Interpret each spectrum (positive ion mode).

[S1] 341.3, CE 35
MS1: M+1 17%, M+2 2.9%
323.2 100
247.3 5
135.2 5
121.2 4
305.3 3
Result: Ion formula probably C23H33O2+. This spectrum alone may not be enough to confirm it. RT 42.2 min.

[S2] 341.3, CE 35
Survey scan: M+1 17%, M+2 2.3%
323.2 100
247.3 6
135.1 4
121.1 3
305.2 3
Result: Ion formula probably C23H33O2+. This spectrum alone may not be enough to confirm it. RT 42.2 min.

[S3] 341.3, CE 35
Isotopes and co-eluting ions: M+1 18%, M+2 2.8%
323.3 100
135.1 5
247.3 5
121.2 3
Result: Ion formula probably C23H33O2+. This spectrum alone may not be enough to confirm it. RT 42.1 min.

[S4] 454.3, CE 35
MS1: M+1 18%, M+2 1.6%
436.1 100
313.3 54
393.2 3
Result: Ion formula probably C21H45NO7P+. This spectrum alone may not be enough to confirm it. RT 42.0 min.

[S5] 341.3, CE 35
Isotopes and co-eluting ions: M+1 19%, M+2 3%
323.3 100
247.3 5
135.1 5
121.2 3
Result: Ion formula probably C23H33O2+. This spectrum alone may not be enough to confirm it. RT 42.2 min.

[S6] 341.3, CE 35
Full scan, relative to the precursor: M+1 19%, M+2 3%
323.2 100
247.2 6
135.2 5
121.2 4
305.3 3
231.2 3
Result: Ion formula probably C23H33O2+. This spectrum alone may not be enough to confirm it. RT 42.0 min.

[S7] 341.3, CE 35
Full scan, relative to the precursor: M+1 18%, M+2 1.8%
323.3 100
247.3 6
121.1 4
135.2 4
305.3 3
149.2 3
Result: Ion formula probably C23H33O2+. This spectrum alone may not be enough to confirm it. RT 42.0 min.

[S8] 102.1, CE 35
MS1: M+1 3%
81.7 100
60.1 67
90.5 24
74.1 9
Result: Ion formula probably C5H12NO+. This scan alone may not settle the call. RT 42.0 min.

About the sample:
Listed for the study as a whole: Physcomitrium patens, blank sample
MS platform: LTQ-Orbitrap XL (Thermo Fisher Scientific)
Run details: strain: Gransden; tissue: gametophore; treatment: control
Study: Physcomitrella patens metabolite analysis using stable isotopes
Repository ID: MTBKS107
